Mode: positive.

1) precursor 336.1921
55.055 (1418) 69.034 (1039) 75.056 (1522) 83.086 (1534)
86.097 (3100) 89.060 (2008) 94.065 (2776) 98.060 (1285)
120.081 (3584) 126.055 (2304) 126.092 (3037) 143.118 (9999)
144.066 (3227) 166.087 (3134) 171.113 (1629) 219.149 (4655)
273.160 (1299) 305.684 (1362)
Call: [M+H]+ of C17H25N3O4; a weak lead is Gly-Leu-Phe, CC(C)CC(NC(=O)CN)C(=O)NC(Cc1ccccc1)C(=O)O or something close to it. Eluted at 166 s.
Assigned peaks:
- 55.055 C4H7+
- 69.034 C4H5O+
- 75.056 C2H7N2O+
- 83.086 C6H11+
- 86.097 C5H12N+
- 94.065 C6H8N+
- 98.060 C5H8NO+
- 120.081 C8H10N+
- 126.055 C6H8NO2+
- 126.092 C7H12NO+
- 143.118 C7H15N2O+
- 144.066 C6H10NO3+
- 166.087 C9H12NO2+
- 171.113 C8H15N2O2+
- 219.149 C13H19N2O+
- 273.160 C16H21N2O2+
Ranked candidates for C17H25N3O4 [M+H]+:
- Gly-Leu-Phe, CC(C)CC(NC(=O)CN)C(=O)NC(Cc1ccccc1)C(=O)O (0.21)
- Gly-Ile-Phe, CCC(C)C(NC(=O)CN)C(=O)NC(Cc1ccccc1)C(=O)O (0.15)
- Val-Ala-Phe, CC(NC(=O)C(N)C(C)C)C(=O)NC(Cc1ccccc1)C(=O)O (0.04)
- something else (0.60)

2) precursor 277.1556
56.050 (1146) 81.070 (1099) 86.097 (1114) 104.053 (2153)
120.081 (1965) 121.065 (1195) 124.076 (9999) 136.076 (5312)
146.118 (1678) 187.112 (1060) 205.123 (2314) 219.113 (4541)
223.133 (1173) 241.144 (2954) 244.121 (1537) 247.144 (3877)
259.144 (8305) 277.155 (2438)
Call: Best ion formula, uncertain: C15H21N2O3+. Eluted at 168 s.
Assigned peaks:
- 56.050 C3H6N+
- 81.070 C6H9+
- 86.097 C5H12N+
- 120.081 C8H10N+
- 121.065 C8H9O+
- 124.076 C7H10NO+
- 136.076 C8H10NO+
- 146.118 C7H16NO2+
- 187.112 C13H15O+
- 205.123 C13H17O2+
- 219.113 C12H15N2O2+
- 223.133 C13H19O3+
- 244.121 C14H16N2O2+•
- 247.144 C14H19N2O2+
- 259.144 C15H19N2O2+
- 277.155 precursor

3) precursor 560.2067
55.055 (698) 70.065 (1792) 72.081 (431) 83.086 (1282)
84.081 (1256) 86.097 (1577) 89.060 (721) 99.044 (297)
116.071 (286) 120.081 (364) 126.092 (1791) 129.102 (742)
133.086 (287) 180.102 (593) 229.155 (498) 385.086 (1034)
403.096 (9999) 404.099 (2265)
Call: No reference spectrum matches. Ranked ion formulas (unconfirmed): C27H34N3O8S+ (92% of fragment height). By mass alone: 129.102 C6H13N2O+, 126.092 C7H12NO+, 89.060 C4H9O2+, 86.097 C5H12N+, 84.081 C5H10N+, 83.086 C6H11+, 70.065 C4H8N+, 55.055 C4H7+. Possible markers: 86.097 (leucine or isoleucine immonium), 70.065 (proline immonium). Eluted at 169 s.

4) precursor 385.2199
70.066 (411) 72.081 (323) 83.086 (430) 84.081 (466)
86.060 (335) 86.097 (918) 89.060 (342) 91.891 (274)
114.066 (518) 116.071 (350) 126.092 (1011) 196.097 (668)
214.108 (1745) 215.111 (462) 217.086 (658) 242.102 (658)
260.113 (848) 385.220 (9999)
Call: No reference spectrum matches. Ranked ion formulas (unconfirmed): C16H29N6O5+ (90% of fragment height). By mass alone: 126.092 C7H12NO+, 116.071 C5H10NO2+, 114.066 C4H8N3O+, 89.060 C4H9O2+, 86.097 C5H12N+, 86.060 C4H8NO+, 84.081 C5H10N+, 83.086 C6H11+, 72.081 C4H10N+, 70.066 C4H8N+. Possible markers: 89.060 (polyethylene glycol unit), 86.097 (leucine or isoleucine immonium), 84.081 (lysine or pipecolate immonium). Eluted at 171 s.

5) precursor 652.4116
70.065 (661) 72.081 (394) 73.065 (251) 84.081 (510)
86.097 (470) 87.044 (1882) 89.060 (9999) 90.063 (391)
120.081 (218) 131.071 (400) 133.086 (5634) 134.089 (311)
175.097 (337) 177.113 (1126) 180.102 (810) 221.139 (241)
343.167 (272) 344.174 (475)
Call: Likely HO-PEG14-OH, OCCOCCOCCOCCOCCOCCOCCOCCOCCOCCOCCOCCOCCOCCO (C28H58O15, [M+NH4]+). Likely class: Organooxygen compounds. Eluted at 172 s.
Assigned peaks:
- 87.044 C4H7O2+
- 89.060 C4H9O2+ from *CCOCCO
- 133.086 C6H13O3+ from *CCOCCOCCO
- 177.113 C8H17O4+ from *CCOCCOCCOCCO
- 180.102 C10H14NO2+
Ranked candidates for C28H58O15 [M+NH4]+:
- HO-PEG14-OH, OCCOCCOCCOCCOCCOCCOCCOCCOCCOCCOCCOCCOCCOCCO (0.82)
- something else (0.18)

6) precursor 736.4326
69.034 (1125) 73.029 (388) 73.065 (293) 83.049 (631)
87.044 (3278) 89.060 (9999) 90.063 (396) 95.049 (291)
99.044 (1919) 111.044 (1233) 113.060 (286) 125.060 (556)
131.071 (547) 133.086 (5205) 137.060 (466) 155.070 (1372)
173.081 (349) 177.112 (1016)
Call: C32H66NO17+; most likely C32H62O17 as [M+NH4]+. No structure assigned. Eluted at 173 s.
Assigned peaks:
- 69.034 C4H5O+
- 83.049 C5H7O+
- 87.044 C4H7O2+
- 89.060 C4H9O2+
- 99.044 C5H7O2+
- 111.044 C6H7O2+
- 125.060 C7H9O2+
- 131.071 C6H11O3+
- 133.086 C6H13O3+
- 137.060 C8H9O2+
- 155.070 C8H11O3+
- 177.112 C8H17O4+
Ranked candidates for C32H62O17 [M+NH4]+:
- OCCOCCOCCOCCOCCOCCOCCOC1COC2C(OCCOCCOCCOCCOCCOCCO)COC12 (in silico) (0.12)
- something else (0.88)

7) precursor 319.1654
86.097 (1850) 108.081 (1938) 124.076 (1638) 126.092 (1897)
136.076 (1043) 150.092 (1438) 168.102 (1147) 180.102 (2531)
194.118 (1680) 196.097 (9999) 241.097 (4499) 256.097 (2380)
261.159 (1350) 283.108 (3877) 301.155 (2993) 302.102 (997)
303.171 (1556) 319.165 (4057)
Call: C17H23N2O4+; most likely C17H22N2O4 as [M+H]+. No structure assigned. Eluted at 174 s.
Assigned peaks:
- 86.097 C5H12N+
- 108.081 C7H10N+
- 124.076 C7H10NO+
- 126.092 C7H12NO+
- 136.076 C8H10NO+
- 150.092 C9H12NO+
- 168.102 C9H14NO2+
- 180.102 C10H14NO2+
- 194.118 C11H16NO2+
- 196.097 C10H14NO3+
- 241.097 C14H13N2O2+
- 256.097 C15H14NO3+
- 261.159 C15H21N2O2+
- 301.155 C17H21N2O3+
- 319.165 precursor

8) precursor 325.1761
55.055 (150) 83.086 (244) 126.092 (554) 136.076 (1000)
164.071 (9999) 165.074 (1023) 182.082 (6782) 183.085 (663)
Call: Best ion formula, uncertain: C16H25N2O5+. This ion alone may not settle the call. Eluted at 174 s.
Assigned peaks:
- 126.092 C7H12NO+
- 136.076 C8H10NO+
- 164.071 C9H10NO2+
- 182.082 C9H12NO3+

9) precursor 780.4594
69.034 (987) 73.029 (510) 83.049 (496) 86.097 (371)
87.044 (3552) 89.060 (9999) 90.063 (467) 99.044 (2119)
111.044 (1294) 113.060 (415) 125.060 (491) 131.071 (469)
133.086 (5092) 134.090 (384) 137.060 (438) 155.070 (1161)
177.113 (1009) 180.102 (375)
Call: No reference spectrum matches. No confident formula. By mass alone: 155.070 C8H11O3+, 133.086 C6H13O3+, 111.044 C6H7O2+, 99.044 C5H7O2+, 89.060 C4H9O2+, 87.044 C4H7O2+, 73.029 C3H5O2+, 69.034 C4H5O+. Possible markers: 133.086 (polyethylene glycol unit), 89.060 (polyethylene glycol unit). Eluted at 176 s.

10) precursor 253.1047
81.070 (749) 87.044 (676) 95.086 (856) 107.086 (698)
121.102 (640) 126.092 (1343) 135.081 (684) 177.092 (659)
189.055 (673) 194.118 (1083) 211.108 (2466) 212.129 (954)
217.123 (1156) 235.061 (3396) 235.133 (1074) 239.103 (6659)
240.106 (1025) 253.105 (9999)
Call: Best ion formula, uncertain: C11H18NaO5+. The call may need more than this one scan. Much of the strong signal is not assigned to this ion. Eluted at 176 s.

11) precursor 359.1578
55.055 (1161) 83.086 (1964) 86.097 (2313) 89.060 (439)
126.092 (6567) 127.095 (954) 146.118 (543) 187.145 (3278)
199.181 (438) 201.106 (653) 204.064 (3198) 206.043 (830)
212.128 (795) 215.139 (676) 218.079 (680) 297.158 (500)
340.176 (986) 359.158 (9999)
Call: C17H24N2NaO5+; most likely C17H24N2O5 as [M+Na]+. No structure assigned. This scan alone may not settle the call. Eluted at 177 s.
Assigned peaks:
- 55.055 C4H7+
- 83.086 C6H11+
- 86.097 C5H12N+
- 126.092 C7H12NO+
- 146.118 C7H16NO2+
- 187.145 C9H19N2O2+
- 204.064 C9H11NNaO3+
- 206.043 C8H9NNaO4+
- 212.128 C11H18NO3+
- 215.139 C10H19N2O3+
- 218.079 C10H13NNaO3+
- 297.158 C16H22N2NaO2+
- 359.158 precursor

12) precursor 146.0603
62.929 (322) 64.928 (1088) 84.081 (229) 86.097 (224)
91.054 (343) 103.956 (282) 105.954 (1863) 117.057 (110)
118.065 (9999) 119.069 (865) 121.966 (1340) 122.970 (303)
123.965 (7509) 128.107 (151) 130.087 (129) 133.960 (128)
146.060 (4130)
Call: Ion formula C9H8NO+; adduct and structure open. Eluted at 178 s.

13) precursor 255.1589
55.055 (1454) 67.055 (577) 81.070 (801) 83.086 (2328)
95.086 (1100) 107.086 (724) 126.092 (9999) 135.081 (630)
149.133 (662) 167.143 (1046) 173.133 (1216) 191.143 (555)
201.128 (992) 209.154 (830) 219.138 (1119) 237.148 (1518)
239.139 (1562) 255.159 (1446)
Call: C14H23O4+; most likely C14H22O4 as [M+H]+. No structure assigned. Much of the strong signal is not assigned to this ion. Eluted at 179 s.

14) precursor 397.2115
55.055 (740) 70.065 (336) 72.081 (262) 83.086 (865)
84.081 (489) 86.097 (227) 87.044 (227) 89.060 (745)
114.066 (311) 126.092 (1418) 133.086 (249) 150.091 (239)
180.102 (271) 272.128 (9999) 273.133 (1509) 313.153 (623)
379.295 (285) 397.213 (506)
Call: Best ion formula, uncertain: C23H29N2O4+. Eluted at 183 s.
Assigned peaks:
- 55.055 C4H7+
- 83.086 C6H11+
- 84.081 C5H10N+
- 126.092 C7H12NO+
- 272.128 C16H18NO3+
- 397.213 precursor

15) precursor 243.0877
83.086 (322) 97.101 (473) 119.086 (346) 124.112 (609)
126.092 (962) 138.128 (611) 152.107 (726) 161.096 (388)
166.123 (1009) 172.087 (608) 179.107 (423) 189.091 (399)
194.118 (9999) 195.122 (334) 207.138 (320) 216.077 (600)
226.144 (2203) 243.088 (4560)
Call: Best ion formula, uncertain: C12H11N4O2+. This scan alone may not settle the call. Much of the strong signal is not assigned to this ion. Eluted at 183 s.

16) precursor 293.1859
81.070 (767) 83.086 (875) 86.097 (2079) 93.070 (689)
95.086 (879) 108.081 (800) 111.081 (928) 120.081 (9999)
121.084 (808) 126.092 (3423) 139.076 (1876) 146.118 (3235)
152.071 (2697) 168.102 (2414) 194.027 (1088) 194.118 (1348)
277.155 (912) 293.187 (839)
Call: Best ion formula, uncertain: C16H25N2O3+. Eluted at 185 s.
Assigned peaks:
- 81.070 C6H9+
- 83.086 C6H11+
- 86.097 C5H12N+
- 93.070 C7H9+
- 95.086 C7H11+
- 108.081 C7H10N+
- 111.081 C7H11O+
- 120.081 C8H10N+
- 126.092 C7H12NO+
- 139.076 C8H11O2+
- 146.118 C7H16NO2+
- 152.071 C8H10NO2+
- 168.102 C9H14NO2+
- 194.118 C11H16NO2+
- 277.155 C15H21N2O3+
- 293.187 precursor
Ranked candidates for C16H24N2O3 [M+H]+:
- COC(=O)C(CC(C)C)NC(=O)C(N)Cc1ccccc1 (0.31)
- COC(=O)C(Cc1ccccc1)NC(=O)C(N)CC(C)C (0.05)
- something else (0.64)

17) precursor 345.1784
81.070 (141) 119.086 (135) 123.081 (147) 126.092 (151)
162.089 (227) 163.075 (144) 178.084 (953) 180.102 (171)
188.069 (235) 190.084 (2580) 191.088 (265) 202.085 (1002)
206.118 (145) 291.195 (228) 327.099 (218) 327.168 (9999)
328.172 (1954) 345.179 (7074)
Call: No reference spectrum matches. Ranked ion formulas (unconfirmed): C17H26N2NaO4+ (80% of fragment height). Precursor loses H2O to 327.168. Eluted at 186 s.

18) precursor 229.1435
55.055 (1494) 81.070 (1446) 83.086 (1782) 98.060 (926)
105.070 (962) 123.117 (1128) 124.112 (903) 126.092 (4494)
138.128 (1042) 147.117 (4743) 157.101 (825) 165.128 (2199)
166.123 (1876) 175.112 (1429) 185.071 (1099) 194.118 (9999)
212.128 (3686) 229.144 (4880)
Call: Ion formula C12H21O4+; adduct and structure open. Much of the strong signal is not assigned to this ion. Eluted at 187 s.

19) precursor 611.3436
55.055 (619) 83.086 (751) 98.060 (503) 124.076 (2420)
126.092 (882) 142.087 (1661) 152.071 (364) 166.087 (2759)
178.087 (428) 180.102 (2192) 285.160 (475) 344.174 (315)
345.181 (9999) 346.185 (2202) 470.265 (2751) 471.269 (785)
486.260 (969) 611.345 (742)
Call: C33H47N4O7+; most likely C33H46N4O7 as [M+H]+. No structure assigned. Eluted at 187 s.
Assigned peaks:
- 55.055 C4H7+
- 83.086 C6H11+
- 98.060 C5H8NO+
- 124.076 C7H10NO+
- 126.092 C7H12NO+
- 142.087 C7H12NO2+
- 166.087 C9H12NO2+
- 178.087 C10H12NO2+
- 180.102 C10H14NO2+
- 285.160 C17H21N2O2+
- 345.181 C19H25N2O4+
- 470.265 C26H36N3O5+
- 486.260 C26H36N3O6+
- 611.345 precursor
Ranked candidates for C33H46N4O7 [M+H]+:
- CCC1C(C=C2NC(Cc3[nH]c(CC4NC(=O)C(C(C)O)=C4C)c(C)c3CCC(=O)O)=C(CCC(=O)O)C2C)NC(=O)C1C (0.09)
- CCC1C(CC2=NC(Cc3[nH]c(CC4NC(=O)C(CCO)=C4C)c(C)c3CCC(=O)O)C(CCC(=O)O)=C2C)NC(=O)C1C (in silico) (0.07)
- CCC1=C(C)C(Cc2[nH]c(Cc3[nH]c(CC4NC(=O)C(C)C4CCO)c(C)c3CCC(=O)O)c(CCC(=O)O)c2C)NC1=O (in silico) (0.04)
- something else (0.80)

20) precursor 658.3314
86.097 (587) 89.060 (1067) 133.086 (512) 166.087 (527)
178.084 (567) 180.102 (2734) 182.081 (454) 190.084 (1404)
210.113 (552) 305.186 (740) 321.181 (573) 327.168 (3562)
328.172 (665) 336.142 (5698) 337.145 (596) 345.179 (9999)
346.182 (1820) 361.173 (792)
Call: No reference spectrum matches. No confident formula. By mass alone: 133.086 C6H13O3+, 89.060 C4H9O2+, 86.097 C5H12N+. Eluted at 187 s.

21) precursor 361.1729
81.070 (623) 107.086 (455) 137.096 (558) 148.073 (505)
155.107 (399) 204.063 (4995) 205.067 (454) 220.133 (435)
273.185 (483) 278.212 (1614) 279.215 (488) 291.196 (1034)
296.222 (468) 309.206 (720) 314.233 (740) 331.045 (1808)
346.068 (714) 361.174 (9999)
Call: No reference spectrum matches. No confident formula. By mass alone: 155.107 C9H15O2+, 137.096 C9H13O+, 107.086 C8H11+, 81.070 C6H9+. Eluted at 188 s.

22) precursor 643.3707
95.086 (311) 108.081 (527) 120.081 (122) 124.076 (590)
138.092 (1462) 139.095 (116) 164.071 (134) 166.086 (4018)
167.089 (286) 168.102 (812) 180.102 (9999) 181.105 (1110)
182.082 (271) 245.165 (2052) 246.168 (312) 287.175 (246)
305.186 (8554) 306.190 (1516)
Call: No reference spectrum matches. Ranked ion formulas (unconfirmed): C34H51N4O8+ (95% of fragment height). By mass alone: 138.092 C8H12NO+, 124.076 C7H10NO+, 108.081 C7H10N+. Eluted at 189 s.

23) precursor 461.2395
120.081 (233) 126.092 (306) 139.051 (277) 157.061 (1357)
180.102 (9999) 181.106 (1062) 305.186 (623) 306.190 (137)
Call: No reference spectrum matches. Ranked ion formulas (unconfirmed): C23H33N4O6+ (100% of fragment height). If right, neutral C23H32N4O6, [M+H]+. Assuming C23H33N4O6+: fragments: 305.186 C17H25N2O3+, 180.102 C10H14NO2+, 157.061 C6H9N2O3+. Eluted at 189 s.

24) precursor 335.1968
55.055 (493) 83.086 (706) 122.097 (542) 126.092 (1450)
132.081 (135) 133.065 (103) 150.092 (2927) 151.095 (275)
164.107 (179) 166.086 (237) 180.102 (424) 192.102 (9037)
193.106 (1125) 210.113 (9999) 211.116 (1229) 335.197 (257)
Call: Best ion formula, uncertain: C18H27N2O4+. Eluted at 190 s.
Assigned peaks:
- 55.055 C4H7+
- 83.086 C6H11+
- 122.097 C8H12N+
- 126.092 C7H12NO+
- 150.092 C9H12NO+
- 180.102 C10H14NO2+
- 192.102 C11H14NO2+
- 210.113 C11H16NO3+
- 335.197 precursor

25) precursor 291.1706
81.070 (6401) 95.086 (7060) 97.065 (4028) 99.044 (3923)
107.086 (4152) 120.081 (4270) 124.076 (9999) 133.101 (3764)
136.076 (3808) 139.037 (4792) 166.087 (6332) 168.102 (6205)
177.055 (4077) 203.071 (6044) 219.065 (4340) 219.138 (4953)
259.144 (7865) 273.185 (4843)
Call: Best ion formula, uncertain: C16H23N2O3+. Eluted at 192 s.
Assigned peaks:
- 81.070 C6H9+
- 95.086 C7H11+
- 97.065 C6H9O+
- 99.044 C5H7O2+
- 107.086 C8H11+
- 120.081 C8H10N+
- 124.076 C7H10NO+
- 133.101 C10H13+
- 136.076 C8H10NO+
- 166.087 C9H12NO2+
- 168.102 C9H14NO2+
- 177.055 C10H9O3+
- 203.071 C12H11O3+
- 219.138 C14H19O2+
- 259.144 C15H19N2O2+

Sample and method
Organism: Homo sapiens
Instrument: Q Exactive
Study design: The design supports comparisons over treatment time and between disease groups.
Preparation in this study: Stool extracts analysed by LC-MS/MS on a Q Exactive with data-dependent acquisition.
Time: week 14
Clinical group: ulcerative colitis
Material: feces
Title: Untargeted Metabolomics Samples UCSD
Keywords: untargeted metabolomics, LCMS
